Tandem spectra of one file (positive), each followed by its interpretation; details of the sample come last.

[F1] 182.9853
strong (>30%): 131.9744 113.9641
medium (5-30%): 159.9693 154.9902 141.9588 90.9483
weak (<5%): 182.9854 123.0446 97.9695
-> Likely inorganic or metal-containing ion. RT 8.6 min.

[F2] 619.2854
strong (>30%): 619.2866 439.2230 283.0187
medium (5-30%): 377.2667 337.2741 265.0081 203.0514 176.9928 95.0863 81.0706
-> A weak lead: LPI 18:2, C27H49O12P, [M+Na]+. RT 8.8 min.
Annotated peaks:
81.0706 C6H9+
95.0863 C7H11+
176.9928 C3H7NaO5P+
337.2741 C21H37O3+
377.2667 C21H38NaO4+
439.2230 C21H37NaO6P+ (C6H12O6 lost)
619.2866 precursor

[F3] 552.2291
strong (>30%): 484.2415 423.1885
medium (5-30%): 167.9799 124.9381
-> Precursor loses C5H7NO3 to 423.1885. Candidate ion formulas, none certain: C20H40N3NaO11P+ (79% of fragment height). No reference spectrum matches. RT 8.9 min.

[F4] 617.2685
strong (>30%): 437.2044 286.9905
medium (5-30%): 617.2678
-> Candidate ion formulas, none certain: C38H38ClN4O2+ (90% of fragment height). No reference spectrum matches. RT 9.0 min.

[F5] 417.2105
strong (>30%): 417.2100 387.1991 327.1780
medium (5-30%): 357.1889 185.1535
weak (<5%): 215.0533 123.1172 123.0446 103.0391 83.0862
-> Small ions: 123.1172 C9H15+, 83.0862 C6H11+. Candidate ion formulas, none certain: C24H33O4S+ (74% of fragment height). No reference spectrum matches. RT 9.5 min.

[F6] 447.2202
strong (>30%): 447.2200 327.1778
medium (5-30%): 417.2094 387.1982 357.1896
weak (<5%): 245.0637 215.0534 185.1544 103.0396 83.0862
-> Likely formula C19H36O10 ([M+Na]+, ion C19H36NaO10+). This ion alone may not settle the call. RT 9.5 min.
Annotated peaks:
83.0862 C6H11+
103.0396 C4H7O3+
185.1544 C11H21O2+
215.0534 C7H12NaO6+
245.0637 C8H14NaO7+
327.1778 C15H28NaO6+ (C4H8O4 lost)
357.1896 C16H30NaO7+ (C3H6O3 lost)
417.2094 C18H34NaO9+ (CH2O lost)
447.2200 precursor

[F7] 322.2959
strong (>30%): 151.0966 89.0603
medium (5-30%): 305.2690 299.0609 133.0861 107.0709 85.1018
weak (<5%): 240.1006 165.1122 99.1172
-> [M+NH4]+ of C17H36O4; a weak lead is 2-[2-(2-undecoxyethoxy)ethoxy]ethanol, CCCCCCCCCCCOCCOCCOCCO or something close to it. RT 9.6 min.
Annotated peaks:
85.1018 C6H13+
107.0709 C4H11O3+
151.0966 C6H15O4+ (C11H25N lost)
165.1122 C7H17O4+ (C10H23N lost)
305.2690 C17H37O4+ (NH3 lost)
Possible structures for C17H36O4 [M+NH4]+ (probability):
2-[2-(2-undecoxyethoxy)ethoxy]ethanol, CCCCCCCCCCCOCCOCCOCCO 69%
2-[2-[2-(9-methyldecoxy)ethoxy]ethoxy]ethanol, CC(C)CCCCCCCCOCCOCCOCCO 7%
something else 24%

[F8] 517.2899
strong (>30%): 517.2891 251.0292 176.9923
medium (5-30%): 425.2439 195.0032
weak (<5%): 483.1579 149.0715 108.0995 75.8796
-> A weak lead: LPG O-18:2, C24H47O8P, [M+Na]+. RT 9.7 min.
Annotated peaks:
176.9923 C3H7NaO5P+
195.0032 C3H9NaO6P+
251.0292 C6H13NaO7P+
425.2439 C21H39NaO5P+ (C3H8O3 lost)
517.2891 precursor

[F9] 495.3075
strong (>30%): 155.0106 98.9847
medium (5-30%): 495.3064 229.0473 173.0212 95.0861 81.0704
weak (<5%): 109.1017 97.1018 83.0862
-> Likely formula C24H47O8P ([M+H]+, ion C24H48O8P+). RT 9.7 min.
Annotated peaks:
81.0704 C6H9+
95.0861 C7H11+
98.9847 H4O4P+
109.1017 C8H13+
155.0106 C3H8O5P+
173.0212 C3H10O6P+
229.0473 C6H14O7P+
495.3064 precursor

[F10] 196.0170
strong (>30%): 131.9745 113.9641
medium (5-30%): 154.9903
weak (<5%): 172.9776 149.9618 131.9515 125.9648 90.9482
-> Likely inorganic or metal-containing ion. RT 9.8 min.

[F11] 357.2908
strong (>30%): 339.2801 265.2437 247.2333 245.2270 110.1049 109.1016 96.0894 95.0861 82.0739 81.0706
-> Precursor loses H2O to 339.2801. Small ions: 109.1016 C8H13+, 95.0861 C7H11+, 81.0706 C6H9+. Formula: undetermined. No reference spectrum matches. RT 10.0 min.

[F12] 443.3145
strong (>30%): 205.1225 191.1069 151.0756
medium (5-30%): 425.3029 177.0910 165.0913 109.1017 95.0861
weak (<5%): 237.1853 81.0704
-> [M+H]+ of C28H42O4; a weak lead is CC(=CCCC1(C)CCc2c(C)c(O)cc(C)c2O1)CCC=C(C)CCCC(C)C(=O)O or something close to it. RT 10.1 min.
Annotated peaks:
81.0704 C6H9+
95.0861 C7H11+
109.1017 C8H13+
151.0756 C9H11O2+
165.0913 C10H13O2+
177.0910 C11H13O2+
191.1069 C12H15O2+
205.1225 C13H17O2+
Possible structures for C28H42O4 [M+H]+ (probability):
CC(=CCCC1(C)CCc2c(C)c(O)cc(C)c2O1)CCC=C(C)CCCC(C)C(=O)O 8%
COc1cc(C)c2c(c1)CCC(C)(CCC=C(C)CCC=C(C)CCCC(C)C(=O)O)O2 8%
CC(=CCCC1(C)CCc2cc(O)c(C)c(C)c2O1)CCC=C(C)CCCC(C)C(=O)O (in silico) 7%
COC(=O)C(C)CCCC(C)=CCCC(C)=CCCC1(C)CCc2cc(O)cc(C)c2O1 4%
something else 73%

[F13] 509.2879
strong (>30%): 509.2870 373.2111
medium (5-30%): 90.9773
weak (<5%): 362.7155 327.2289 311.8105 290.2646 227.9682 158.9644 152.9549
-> The ion is C29H42NaO6+. This ion alone may not settle the call. RT 10.2 min.

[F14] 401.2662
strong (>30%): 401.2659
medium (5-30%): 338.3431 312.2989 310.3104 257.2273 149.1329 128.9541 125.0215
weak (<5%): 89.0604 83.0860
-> The ion is C23H38NaO4+. This ion alone may not settle the call. RT 10.2 min.

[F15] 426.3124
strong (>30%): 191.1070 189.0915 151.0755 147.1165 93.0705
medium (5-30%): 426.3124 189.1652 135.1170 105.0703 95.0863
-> Candidate ion formulas, none certain: C26H40N3O2+ (85% of fragment height). Top candidate: [M+H]+ of C26H39N3O2. If C26H40N3O2+: assigned ions: 191.1070 C12H15O2+, 189.1652 C14H21+, 189.0915 C12H13O2+, 151.0755 C9H11O2+, 147.1165 C11H15+, 135.1170 C10H15+, 105.0703 C8H9+, 95.0863 C7H11+, 93.0705 C7H9+. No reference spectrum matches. RT 10.2 min.

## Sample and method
Source: Mus musculus
Instrument: Q Exactive
Run details: health: healthy; extract: methanol-water (4:1); material: feces; method: C18 reverse phase, positive ESI, Q Exactive
Title: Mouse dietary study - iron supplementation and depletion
